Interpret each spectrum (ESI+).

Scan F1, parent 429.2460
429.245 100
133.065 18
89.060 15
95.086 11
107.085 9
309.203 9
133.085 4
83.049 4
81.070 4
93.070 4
By mass alone: 107.085 C8H11+, 95.086 C7H11+, 93.070 C7H9+, 89.060 C4H9O2+, 83.049 C5H7O+, 81.070 C6H9+. Tentative formulas, best first: C20H38NaO8+ (score 0.12, explains 96%). It comes off at 291 s.

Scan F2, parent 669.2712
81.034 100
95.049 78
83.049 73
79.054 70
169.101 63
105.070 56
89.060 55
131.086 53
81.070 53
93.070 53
C30H46NaO15+; most likely C30H46O15 as [M+Na]+. No structure assigned. This ion alone may not settle the call. It comes off at 299 s.
Fragment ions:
  79.054 C6H7+
  81.034 C5H5O+
  81.070 C6H9+
  83.049 C5H7O+
  89.060 C4H9O2+
  93.070 C7H9+
  95.049 C6H7O+
  105.070 C8H9+
  131.086 C10H11+
  169.101 C13H13+

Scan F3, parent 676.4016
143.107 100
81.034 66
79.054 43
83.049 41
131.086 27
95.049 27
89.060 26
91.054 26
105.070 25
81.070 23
By mass alone: 143.107 C8H15O2+, 131.086 C10H11+, 105.070 C8H9+, 95.049 C6H7O+, 91.054 C7H7+, 89.060 C4H9O2+, 83.049 C5H7O+, 81.070 C6H9+, 81.034 C5H5O+, 79.054 C6H7+. It comes off at 280 s.

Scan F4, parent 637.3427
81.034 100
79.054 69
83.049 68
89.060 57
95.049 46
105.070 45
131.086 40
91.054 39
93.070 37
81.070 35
Best ion formula, uncertain: C28H54NaO14+. This ion alone may not settle the call. It comes off at 280 s.
Fragment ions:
  79.054 C6H7+
  81.034 C5H5O+
  81.070 C6H9+
  83.049 C5H7O+
  89.060 C4H9O2+
  91.054 C7H7+
  93.070 C7H9+
  95.049 C6H7O+
  105.070 C8H9+
  131.086 C10H11+

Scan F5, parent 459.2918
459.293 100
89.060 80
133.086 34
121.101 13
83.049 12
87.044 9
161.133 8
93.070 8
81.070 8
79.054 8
By mass alone: 161.133 C12H17+, 121.101 C9H13+, 93.070 C7H9+, 89.060 C4H9O2+, 87.044 C4H7O2+, 83.049 C5H7O+, 81.070 C6H9+, 79.054 C6H7+. It comes off at 296 s.

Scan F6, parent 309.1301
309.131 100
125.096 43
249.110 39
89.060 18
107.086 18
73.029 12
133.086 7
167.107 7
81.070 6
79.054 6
Best ion formula, uncertain: C14H22NaO6+. It comes off at 289 s.
Fragment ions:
  73.029 C3H5O2+
  79.054 C6H7+
  81.070 C6H9+
  89.060 C4H9O2+
  107.086 C8H11+
  125.096 C8H13O+
  167.107 C10H15O2+
  249.110 C12H18NaO4+ loss of C2H4O2
  309.131 precursor
Structure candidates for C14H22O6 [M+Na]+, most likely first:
  CC(=O)OCC=CC(C)(COC(C)=O)C(C)OC(C)=O, p=23%
  none of these, p=77%

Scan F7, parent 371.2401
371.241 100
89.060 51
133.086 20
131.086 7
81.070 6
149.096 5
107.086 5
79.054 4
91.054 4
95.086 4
Best ion formula, uncertain: C18H36NaO6+. This ion alone may not settle the call. It comes off at 290 s.
Fragment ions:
  79.054 C6H7+
  81.070 C6H9+
  89.060 C4H9O2+
  91.054 C7H7+
  95.086 C7H11+
  107.086 C8H11+
  131.086 C10H11+
  149.096 C10H13O+
  371.241 precursor

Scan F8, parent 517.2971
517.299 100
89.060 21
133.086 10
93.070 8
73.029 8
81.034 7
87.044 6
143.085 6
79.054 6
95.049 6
C24H46NaO10+; most likely C24H46O10 as [M+Na]+. No structure assigned. This ion alone may not settle the call. It comes off at 293 s.
Fragment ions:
  73.029 C3H5O2+
  79.054 C6H7+
  81.034 C5H5O+
  87.044 C4H7O2+
  89.060 C4H9O2+
  93.070 C7H9+
  95.049 C6H7O+
  143.085 C11H11+
  517.299 precursor

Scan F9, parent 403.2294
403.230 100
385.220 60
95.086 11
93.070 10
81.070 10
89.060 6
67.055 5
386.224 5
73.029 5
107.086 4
Best ion formula, uncertain: C18H36NaO8+. It comes off at 294 s.
Fragment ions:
  67.055 C5H7+
  73.029 C3H5O2+
  81.070 C6H9+
  89.060 C4H9O2+
  93.070 C7H9+
  95.086 C7H11+
  107.086 C8H11+
  385.220 C18H34NaO7+ loss of H2O
  403.230 precursor

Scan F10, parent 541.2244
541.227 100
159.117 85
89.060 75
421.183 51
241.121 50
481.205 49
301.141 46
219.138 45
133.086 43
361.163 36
Best ion formula, uncertain: C24H38NaO12+. It comes off at 289 s.
Fragment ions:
  89.060 C4H9O2+
  159.117 C12H15+
  219.138 C14H19O2+
  241.121 C14H18NaO2+
  301.141 C16H22NaO4+
  361.163 C18H26NaO6+
  421.183 C20H30NaO8+
  481.205 C22H34NaO10+ loss of C2H4O2
  541.227 precursor

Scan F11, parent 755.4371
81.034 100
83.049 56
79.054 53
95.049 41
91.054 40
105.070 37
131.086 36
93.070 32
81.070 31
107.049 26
Tentative formulas, best first: C43H63O11+ (score 0.54, explains 100%). If right, neutral C43H62O11, [M+H]+. If C43H63O11+: fragments: 131.086 C10H11+, 107.049 C7H7O+, 105.070 C8H9+, 95.049 C6H7O+, 93.070 C7H9+, 91.054 C7H7+, 83.049 C5H7O+, 81.070 C6H9+, 81.034 C5H5O+, 79.054 C6H7+. It comes off at 281 s.

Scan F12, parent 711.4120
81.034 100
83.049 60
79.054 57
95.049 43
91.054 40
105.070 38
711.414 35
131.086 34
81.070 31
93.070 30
C32H64NaO15+; most likely C32H64O15 as [M+Na]+. No structure assigned. This ion alone may not settle the call. It comes off at 279 s.
Fragment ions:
  79.054 C6H7+
  81.034 C5H5O+
  81.070 C6H9+
  83.049 C5H7O+
  91.054 C7H7+
  93.070 C7H9+
  95.049 C6H7O+
  105.070 C8H9+
  131.086 C10H11+
  711.414 precursor

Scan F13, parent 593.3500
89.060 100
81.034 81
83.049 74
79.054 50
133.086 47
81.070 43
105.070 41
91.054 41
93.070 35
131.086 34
C27H54NaO12+; most likely C27H54O12 as [M+Na]+. No structure assigned. This ion alone may not settle the call. It comes off at 296 s.
Fragment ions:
  79.054 C6H7+
  81.034 C5H5O+
  81.070 C6H9+
  83.049 C5H7O+
  89.060 C4H9O2+
  91.054 C7H7+
  93.070 C7H9+
  105.070 C8H9+
  131.086 C10H11+

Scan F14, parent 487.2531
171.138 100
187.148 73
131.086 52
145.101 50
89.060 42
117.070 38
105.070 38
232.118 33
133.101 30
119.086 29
Best ion formula, uncertain: C24H39O10+. This ion alone may not settle the call. It comes off at 297 s.
Fragment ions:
  89.060 C4H9O2+
  105.070 C8H9+
  117.070 C9H9+
  119.086 C9H11+
  131.086 C10H11+
  145.101 C11H13+
  171.138 C10H19O2+
  187.148 C14H19+

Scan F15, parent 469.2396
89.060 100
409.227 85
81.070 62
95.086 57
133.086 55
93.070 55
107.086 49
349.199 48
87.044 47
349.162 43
Best ion formula, uncertain: C22H38NaO9+. This spectrum alone may not be enough to confirm it. It comes off at 296 s.
Fragment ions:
  81.070 C6H9+
  87.044 C4H7O2+
  89.060 C4H9O2+
  93.070 C7H9+
  95.086 C7H11+
  107.086 C8H11+
  349.162 C17H26NaO6+
  349.199 C18H30NaO5+

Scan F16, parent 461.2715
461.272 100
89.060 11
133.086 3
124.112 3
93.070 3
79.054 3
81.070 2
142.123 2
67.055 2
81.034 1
C21H42NaO9+; most likely C21H42O9 as [M+Na]+. No structure assigned. This ion alone may not settle the call. It comes off at 290 s.
Fragment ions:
  67.055 C5H7+
  79.054 C6H7+
  81.034 C5H5O+
  81.070 C6H9+
  89.060 C4H9O2+
  93.070 C7H9+
  461.272 precursor

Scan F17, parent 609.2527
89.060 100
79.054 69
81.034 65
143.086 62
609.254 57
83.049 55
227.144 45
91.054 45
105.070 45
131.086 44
C28H42NaO13+; most likely C28H42O13 as [M+Na]+. No structure assigned. It comes off at 300 s.
Fragment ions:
  79.054 C6H7+
  81.034 C5H5O+
  83.049 C5H7O+
  89.060 C4H9O2+
  91.054 C7H7+
  105.070 C8H9+
  131.086 C10H11+
  143.086 C11H11+
  227.144 C16H19O+
  609.254 precursor

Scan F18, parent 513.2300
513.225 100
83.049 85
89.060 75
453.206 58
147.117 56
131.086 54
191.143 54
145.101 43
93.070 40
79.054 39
By mass alone: 147.117 C11H15+, 145.101 C11H13+, 131.086 C10H11+, 93.070 C7H9+, 89.060 C4H9O2+, 83.049 C5H7O+, 79.054 C6H7+. It comes off at 281 s.

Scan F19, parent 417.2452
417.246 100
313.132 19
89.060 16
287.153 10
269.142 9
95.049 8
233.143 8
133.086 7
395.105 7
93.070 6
Composition C19H38NaO8+; not identified further. This ion alone may not settle the call. It comes off at 288 s.

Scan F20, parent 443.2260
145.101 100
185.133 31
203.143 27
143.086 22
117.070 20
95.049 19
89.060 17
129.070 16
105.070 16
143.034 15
C22H35O9+; most likely C22H34O9 as [M+H]+. No structure assigned. It comes off at 291 s.
Fragment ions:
  89.060 C4H9O2+
  95.049 C6H7O+
  105.070 C8H9+
  117.070 C9H9+
  129.070 C10H9+
  143.034 C6H7O4+
  143.086 C11H11+
  145.101 C11H13+
  185.133 C14H17+
  203.143 C14H19O+

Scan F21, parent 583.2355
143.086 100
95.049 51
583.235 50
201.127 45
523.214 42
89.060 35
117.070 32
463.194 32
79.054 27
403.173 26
Best ion formula, uncertain: C26H40NaO13+. It comes off at 285 s.
Fragment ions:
  79.054 C6H7+
  89.060 C4H9O2+
  95.049 C6H7O+
  117.070 C9H9+
  143.086 C11H11+
  201.127 C14H17O+
  403.173 C20H28NaO7+
  463.194 C22H32NaO9+
  523.214 C24H36NaO11+ loss of C2H4O2
  583.235 precursor

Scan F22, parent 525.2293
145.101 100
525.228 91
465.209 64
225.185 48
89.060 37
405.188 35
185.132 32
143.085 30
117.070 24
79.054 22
C24H38NaO11+; most likely C24H38O11 as [M+Na]+. No structure assigned. It comes off at 291 s.
Fragment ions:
  79.054 C6H7+
  89.060 C4H9O2+
  117.070 C9H9+
  143.085 C11H11+
  145.101 C11H13+
  185.132 C14H17+
  225.185 C14H25O2+
  405.188 C20H30NaO7+
  465.209 C22H34NaO9+ loss of C2H4O2
  525.228 precursor

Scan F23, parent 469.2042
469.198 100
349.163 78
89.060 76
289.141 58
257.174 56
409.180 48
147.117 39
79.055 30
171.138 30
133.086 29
Neutral losses: C6H12O6 to 289.141. By mass alone: 147.117 C11H15+, 89.060 C4H9O2+, 79.055 C6H7+. Tentative formulas, best first: C21H34NaO10+ (score 0.24, explains 94%). It comes off at 286 s.

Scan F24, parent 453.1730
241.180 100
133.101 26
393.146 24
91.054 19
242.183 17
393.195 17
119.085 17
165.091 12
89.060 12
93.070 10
C20H30NaO10+; most likely C20H30O10 as [M+Na]+. No structure assigned. This scan alone may not settle the call. It comes off at 300 s.
Fragment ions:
  89.060 C4H9O2+
  91.054 C7H7+
  93.070 C7H9+
  119.085 C9H11+
  165.091 C10H13O2+
  241.180 C14H25O3+
Structure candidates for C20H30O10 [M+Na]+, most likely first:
  CC(=O)OC(C)CC(CC(CC1CC(OC(C)=O)CC(=O)O1)OC(C)=O)OC(C)=O, p=16%
  CC(=O)OCC1C(COC(C)=O)C(COC(C)=O)C(COC(C)=O)C1COC(C)=O, p=3%
  none of these, p=81%

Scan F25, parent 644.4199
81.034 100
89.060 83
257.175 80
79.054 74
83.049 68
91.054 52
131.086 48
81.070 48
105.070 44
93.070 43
Best ion formula, uncertain: C30H62NO13+. This ion alone may not settle the call. It comes off at 293 s.
Fragment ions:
  79.054 C6H7+
  81.034 C5H5O+
  81.070 C6H9+
  83.049 C5H7O+
  89.060 C4H9O2+
  91.054 C7H7+
  93.070 C7H9+
  105.070 C8H9+
  131.086 C10H11+
  257.175 C14H25O4+

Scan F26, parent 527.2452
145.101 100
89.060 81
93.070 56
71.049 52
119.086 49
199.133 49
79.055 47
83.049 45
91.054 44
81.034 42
By mass alone: 145.101 C11H13+, 119.086 C9H11+, 93.070 C7H9+, 91.054 C7H7+, 89.060 C4H9O2+, 83.049 C5H7O+, 81.034 C5H5O+, 79.055 C6H7+, 71.049 C4H7O+. Tentative formulas, best first: C24H40NaO11+ (score 0.34, explains 100%). It comes off at 282 s.

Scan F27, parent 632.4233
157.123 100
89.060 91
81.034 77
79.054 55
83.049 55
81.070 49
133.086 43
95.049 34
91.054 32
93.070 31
Tentatively CCCCCCC(=O)OCCOCCOCCOCCOCCOCCOCCOCCOCCOCCOCCO or a related isomer (C29H58O13, [M+NH4]+). It comes off at 297 s.
Fragment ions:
  79.054 C6H7+
  81.034 C5H5O+
  81.070 C6H9+
  83.049 C5H7O+
  89.060 C4H9O2+
  91.054 C7H7+
  93.070 C7H9+
  95.049 C6H7O+
  157.123 C9H17O2+
Structure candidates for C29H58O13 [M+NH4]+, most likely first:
  CCCCCCC(=O)OCCOCCOCCOCCOCCOCCOCCOCCOCCOCCOCCO, p=36%
  none of these, p=64%

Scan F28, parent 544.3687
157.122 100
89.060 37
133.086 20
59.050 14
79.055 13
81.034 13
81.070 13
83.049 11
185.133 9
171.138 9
Tentatively CCCCCCC(=O)OCCOCCOCCOCCOCCOCCOCCOCCOCCO or a related isomer (C25H50O11, [M+NH4]+). It comes off at 294 s.
Fragment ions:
  59.050 C3H7O+
  79.055 C6H7+
  81.034 C5H5O+
  81.070 C6H9+
  83.049 C5H7O+
  89.060 C4H9O2+
  157.122 C9H17O2+
  171.138 C10H19O2+
  185.133 C14H17+
Structure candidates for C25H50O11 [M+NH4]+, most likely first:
  CCCCCCC(=O)OCCOCCOCCOCCOCCOCCOCCOCCOCCO, p=40%
  none of these, p=60%

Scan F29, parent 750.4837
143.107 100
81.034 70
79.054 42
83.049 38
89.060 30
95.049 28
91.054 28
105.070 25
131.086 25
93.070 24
C34H72NO16+; most likely C34H68O16 as [M+NH4]+. No structure assigned. This scan alone may not settle the call. It comes off at 281 s.
Fragment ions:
  79.054 C6H7+
  81.034 C5H5O+
  83.049 C5H7O+
  89.060 C4H9O2+
  91.054 C7H7+
  93.070 C7H9+
  95.049 C6H7O+
  105.070 C8H9+
  131.086 C10H11+
  143.107 C8H15O2+
Structure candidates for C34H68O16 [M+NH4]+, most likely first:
  CCCCCC(=O)OCCOCCOCCOCCOCCOCCOCCOCCOCCOCCOCCOCCOCCOCCO (in silico), p=16%
  none of these, p=84%

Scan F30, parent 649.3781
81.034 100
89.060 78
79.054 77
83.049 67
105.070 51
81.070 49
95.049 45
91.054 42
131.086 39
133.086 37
Tentatively CCCCCCCCCC(=O)OCCOCCOCCOCCOCCOCCOCCOCCOCCOCC(=O)O (C30H58O13, [M+Na]+). This scan alone may not settle the call. It comes off at 298 s.
Fragment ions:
  79.054 C6H7+
  81.034 C5H5O+
  81.070 C6H9+
  83.049 C5H7O+
  89.060 C4H9O2+
  91.054 C7H7+
  95.049 C6H7O+
  105.070 C8H9+
  131.086 C10H11+
Structure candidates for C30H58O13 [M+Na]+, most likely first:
  CCCCCCCCCC(=O)OCCOCCOCCOCCOCCOCCOCCOCCOCCOCC(=O)O, p=60%
  none of these, p=40%

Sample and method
Sample origin: Homo sapiens
Instrument: Q Exactive
Material: feces
Method: C18 RP-UHPLC Q Exactive positive
Swab type: S1
Extract: 90% ethanol
Data set: Mass Spectrometric Assessment of Swabs Used for Sample Collection
Repository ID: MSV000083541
